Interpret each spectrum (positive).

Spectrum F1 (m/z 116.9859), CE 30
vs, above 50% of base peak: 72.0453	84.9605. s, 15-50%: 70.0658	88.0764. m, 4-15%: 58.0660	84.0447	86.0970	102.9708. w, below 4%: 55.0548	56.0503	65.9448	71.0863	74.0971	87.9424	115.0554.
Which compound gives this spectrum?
Neutral losses: CH4O to 84.9605. No confident formula. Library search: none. Observed at 8.8 min.

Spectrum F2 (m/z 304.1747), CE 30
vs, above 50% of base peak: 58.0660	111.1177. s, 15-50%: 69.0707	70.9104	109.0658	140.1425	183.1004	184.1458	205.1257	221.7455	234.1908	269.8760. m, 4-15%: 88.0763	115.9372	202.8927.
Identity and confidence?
Tentative composition C14H26NO6+. Observed at 8.7 min.
Peak assignments: 111.1177 C8H15+ (C6H11NO6 lost); 109.0658 C7H9O+ (C7H17NO5 lost); 88.0763 C4H10NO+; 69.0707 C5H9+; 58.0660 C3H8N+

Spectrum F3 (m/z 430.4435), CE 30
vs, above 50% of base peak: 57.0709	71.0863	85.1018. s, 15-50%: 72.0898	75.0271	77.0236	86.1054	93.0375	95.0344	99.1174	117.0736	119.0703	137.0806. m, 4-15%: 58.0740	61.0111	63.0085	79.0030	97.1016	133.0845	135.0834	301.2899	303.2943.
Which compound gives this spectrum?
Low-mass fragments fit 119.0703 C5H11O3+, 99.1174 C7H15+, 97.1016 C7H13+, 85.1018 C6H13+, 77.0236 C2H5O3+, 71.0863 C5H11+. No confident formula. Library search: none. Observed at 8.7 min.

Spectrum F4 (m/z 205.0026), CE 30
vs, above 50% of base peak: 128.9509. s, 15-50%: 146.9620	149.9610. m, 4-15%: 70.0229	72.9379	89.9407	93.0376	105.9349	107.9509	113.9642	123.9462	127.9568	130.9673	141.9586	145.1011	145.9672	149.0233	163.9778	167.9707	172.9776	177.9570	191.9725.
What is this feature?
Likely inorganic or metal-containing ion. Observed at 8.7 min.

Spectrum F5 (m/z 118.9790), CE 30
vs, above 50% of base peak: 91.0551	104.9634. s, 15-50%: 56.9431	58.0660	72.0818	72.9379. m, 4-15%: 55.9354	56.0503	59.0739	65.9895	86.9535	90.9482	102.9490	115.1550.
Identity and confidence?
Likely inorganic or metal-containing ion. A better scan would help confirm this. Observed at 8.8 min.

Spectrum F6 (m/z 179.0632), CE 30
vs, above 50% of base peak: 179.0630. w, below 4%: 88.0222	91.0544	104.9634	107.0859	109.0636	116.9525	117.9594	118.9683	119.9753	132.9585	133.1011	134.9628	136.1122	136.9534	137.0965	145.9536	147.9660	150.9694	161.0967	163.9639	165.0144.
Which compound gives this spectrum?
Likely inorganic or metal-containing ion. A better scan would help confirm this. Observed at 8.7 min.

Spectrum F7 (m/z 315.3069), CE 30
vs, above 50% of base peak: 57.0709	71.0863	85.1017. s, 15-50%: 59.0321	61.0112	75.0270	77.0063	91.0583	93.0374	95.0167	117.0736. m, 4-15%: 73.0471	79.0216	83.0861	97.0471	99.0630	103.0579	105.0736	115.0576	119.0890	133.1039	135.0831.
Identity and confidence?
Low-mass fragments fit 85.1017 C6H13+, 83.0861 C6H11+, 71.0863 C5H11+. No confident formula. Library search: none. Observed at 8.7 min.

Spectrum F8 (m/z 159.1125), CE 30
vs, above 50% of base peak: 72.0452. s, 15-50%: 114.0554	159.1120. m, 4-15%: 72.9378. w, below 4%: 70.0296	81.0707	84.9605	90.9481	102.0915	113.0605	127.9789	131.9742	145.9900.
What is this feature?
Tentatively N,N-dimethylmorpholine-4-carboxamide, CN(C)C(=O)N1CCOCC1 (C7H14N2O2, [M+H]+). Observed at 8.7 min.
Candidates for C7H14N2O2 [M+H]+, with the chance of each: N,N-dimethylmorpholine-4-carboxamide, CN(C)C(=O)N1CCOCC1 (55%); something else (45%)
Peak assignments: 159.1120 C7H15N2O2+ (precursor); 114.0554 C5H8NO2+ (C2H7N lost); 72.0452 C3H6NO+ (C4H9NO lost)

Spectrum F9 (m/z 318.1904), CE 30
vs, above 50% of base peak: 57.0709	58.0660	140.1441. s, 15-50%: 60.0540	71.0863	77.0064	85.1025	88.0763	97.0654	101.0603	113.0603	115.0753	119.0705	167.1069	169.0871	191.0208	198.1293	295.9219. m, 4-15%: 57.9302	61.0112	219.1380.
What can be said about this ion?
Tentative composition C15H28NO6+. Observed at 8.8 min.
Peak assignments: 219.1380 C14H19O2+ (CH9NO4 lost); 198.1293 C14H16N+ (CH12O6 lost); 169.0871 C9H13O3+ (C6H15NO3 lost); 167.1069 C10H15O2+ (C5H13NO4 lost); 119.0705 C5H11O3+ (C10H17NO3 lost); 115.0753 C6H11O2+; 113.0603 C6H9O2+; 101.0603 C5H9O2+; 97.0654 C6H9O+; 71.0863 C5H11+; 57.0709 C4H9+

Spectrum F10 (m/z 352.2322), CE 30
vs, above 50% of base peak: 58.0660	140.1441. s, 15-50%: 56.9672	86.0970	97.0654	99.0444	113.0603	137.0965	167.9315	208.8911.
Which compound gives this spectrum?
Tentative composition C16H34NO7+. A better scan would help confirm this. Observed at 8.8 min.
Peak assignments: 140.1441 C9H18N+; 137.0965 C9H13O+; 113.0603 C6H9O2+; 99.0444 C5H7O2+; 97.0654 C6H9O+; 86.0970 C5H12N+; 58.0660 C3H8N+

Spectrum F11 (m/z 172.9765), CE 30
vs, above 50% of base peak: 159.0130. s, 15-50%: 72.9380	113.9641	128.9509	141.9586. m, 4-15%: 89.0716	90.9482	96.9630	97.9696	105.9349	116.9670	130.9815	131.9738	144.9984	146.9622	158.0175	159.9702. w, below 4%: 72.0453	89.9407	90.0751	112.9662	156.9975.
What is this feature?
Likely inorganic or metal-containing ion. Observed at 8.8 min.

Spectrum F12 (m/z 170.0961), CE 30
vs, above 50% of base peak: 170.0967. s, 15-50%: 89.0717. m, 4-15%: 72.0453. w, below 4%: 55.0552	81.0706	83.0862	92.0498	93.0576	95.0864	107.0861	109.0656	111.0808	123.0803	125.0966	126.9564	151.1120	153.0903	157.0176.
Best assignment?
Ion formula C12H12N+; adduct and structure open. Observed at 8.7 min.

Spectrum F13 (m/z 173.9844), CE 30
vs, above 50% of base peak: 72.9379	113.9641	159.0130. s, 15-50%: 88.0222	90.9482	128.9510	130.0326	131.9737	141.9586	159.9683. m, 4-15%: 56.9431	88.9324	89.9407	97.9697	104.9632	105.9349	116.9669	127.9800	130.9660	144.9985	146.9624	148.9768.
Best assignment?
Likely inorganic or metal-containing ion. Observed at 8.7 min.

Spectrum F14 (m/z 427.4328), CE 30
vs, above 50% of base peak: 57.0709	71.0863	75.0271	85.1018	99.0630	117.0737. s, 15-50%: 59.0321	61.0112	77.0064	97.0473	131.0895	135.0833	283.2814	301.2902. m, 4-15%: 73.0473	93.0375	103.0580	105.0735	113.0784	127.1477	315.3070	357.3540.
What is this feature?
Low-mass fragments fit 85.1018 C6H13+, 71.0863 C5H11+. No confident formula. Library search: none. Observed at 8.7 min.

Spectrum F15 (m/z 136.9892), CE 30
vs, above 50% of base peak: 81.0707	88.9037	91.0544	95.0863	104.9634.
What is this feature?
Probably not a sample metabolite as such: iron adduct ion, FeC2H9O3+. A better scan would help confirm this. Observed at 8.7 min.

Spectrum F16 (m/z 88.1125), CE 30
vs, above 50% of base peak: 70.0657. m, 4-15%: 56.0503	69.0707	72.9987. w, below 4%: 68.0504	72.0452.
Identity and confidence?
No confident formula. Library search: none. Observed at 8.7 min.

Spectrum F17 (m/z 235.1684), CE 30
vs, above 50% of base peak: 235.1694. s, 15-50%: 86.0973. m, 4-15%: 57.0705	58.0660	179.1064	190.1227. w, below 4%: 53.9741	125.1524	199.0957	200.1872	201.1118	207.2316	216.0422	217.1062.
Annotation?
Neutral losses: C4H8 to 179.1064. Low-mass fragments fit 57.0705 C4H9+. No confident formula. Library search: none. Observed at 8.8 min.

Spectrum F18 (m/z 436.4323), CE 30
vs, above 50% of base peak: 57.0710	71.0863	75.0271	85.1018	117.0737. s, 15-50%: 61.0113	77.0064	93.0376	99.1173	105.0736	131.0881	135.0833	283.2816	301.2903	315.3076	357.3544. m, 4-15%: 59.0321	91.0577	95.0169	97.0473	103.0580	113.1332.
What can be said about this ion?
Low-mass fragments fit 113.1332 C8H17+, 99.1173 C7H15+, 85.1018 C6H13+, 71.0863 C5H11+. No confident formula. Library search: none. Observed at 8.8 min.

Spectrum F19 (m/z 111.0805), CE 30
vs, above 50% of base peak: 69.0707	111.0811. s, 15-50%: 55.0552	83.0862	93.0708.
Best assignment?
Ion formula C7H11O+; adduct and structure open. Observed at 8.7 min.
Candidates, with the chance of each: 5-propyloxolan-2-one, CCCC1CCC(=O)O1 as [M+H-H2O]+ (30%); 2-Ethyl-5-methylfuran, CCc1ccc(C)o1 as [M+H]+ (3%); something else (67%)
Peak assignments: 111.0811 C7H11O+ (precursor); 93.0708 C7H9+ (H2O lost); 83.0862 C6H11+ (CO lost); 69.0707 C5H9+ (C2H2O lost); 55.0552 C4H7+ (C3H4O lost)

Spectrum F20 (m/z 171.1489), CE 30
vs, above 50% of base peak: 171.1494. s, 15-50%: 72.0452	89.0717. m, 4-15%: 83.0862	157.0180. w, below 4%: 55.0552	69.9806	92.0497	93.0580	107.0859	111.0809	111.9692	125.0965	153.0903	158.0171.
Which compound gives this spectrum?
Tentatively 3-Cyclohexyl-1,1-dimethylurea, CN(C)C(=O)NC1CCCCC1 (C9H18N2O, [M+H]+). Observed at 8.8 min.
Candidates for C9H18N2O [M+H]+, with the chance of each: 3-Cyclohexyl-1,1-dimethylurea, CN(C)C(=O)NC1CCCCC1 (64%); something else (36%)
Peak assignments: 171.1494 C9H19N2O+ (precursor); 111.0809 C7H11O+ (C2H8N2 lost); 89.0717 C3H9N2O+ (C6H10 lost); 83.0862 C6H11+ (C3H8N2O lost); 72.0452 C3H6NO+ (C6H13N lost)

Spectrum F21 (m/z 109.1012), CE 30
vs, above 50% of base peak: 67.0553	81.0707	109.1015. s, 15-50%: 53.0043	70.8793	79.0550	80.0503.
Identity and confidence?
C8H13+; most likely C8H14O as [M+H-H2O]+. No structure assigned. A better scan would help confirm this. Observed at 8.8 min.
Peak assignments: 109.1015 C8H13+ (precursor); 81.0707 C6H9+ (C2H4 lost); 79.0550 C6H7+ (C2H6 lost); 67.0553 C5H7+ (C3H6 lost)

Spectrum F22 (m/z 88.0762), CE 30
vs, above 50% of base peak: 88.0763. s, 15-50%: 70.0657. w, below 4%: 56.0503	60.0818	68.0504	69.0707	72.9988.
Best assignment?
Ion formula C4H10NO+; adduct and structure open. Observed at 8.7 min.
Candidates, with the chance of each: Diethanolamine, OCCNCCO as [M+H-H2O]+ (28%); 1,2-dimethylaziridin-2-ol, CN1CC1(C)O as [M+H]+ (5%); 2-(1-Aziridinyl)ethanol, OCCN1CC1 as [M+H]+ (4%); something else (63%)
Peak assignments: 88.0763 C4H10NO+ (precursor); 70.0657 C4H8N+ (H2O lost); 56.0503 C3H6N+ (CH4O lost)

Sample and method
Sample origin: Homo sapiens
Mass spectrometer: Agilent 6545 QTOF
Strain: MDA-MB-231
Material: breast cancer cells
Genotype: KDM2B knockdown (shKDM2B)
Extract: 80% methanol
Run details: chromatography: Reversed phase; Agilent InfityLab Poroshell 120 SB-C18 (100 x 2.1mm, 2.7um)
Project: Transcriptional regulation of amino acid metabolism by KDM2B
